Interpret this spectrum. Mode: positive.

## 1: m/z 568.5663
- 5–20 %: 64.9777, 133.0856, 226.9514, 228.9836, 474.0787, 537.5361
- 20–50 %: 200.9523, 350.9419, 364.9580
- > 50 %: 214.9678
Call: Likely inorganic or metal-containing ion. Confidence 0.80.

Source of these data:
Acquired on: Q Exactive
Preparation in this study: Q Exactive LC-MS/MS of sphingolipid standards and a Bacteroides extract at stepped collision energies of 10 to 50.
Run type: standard
Material: C18 dihydroceramide d18:0/18:0 standard
Method: MS/MS collision energy 20
Title: Analysis of sphingolipids produced by commensal Bacteroides
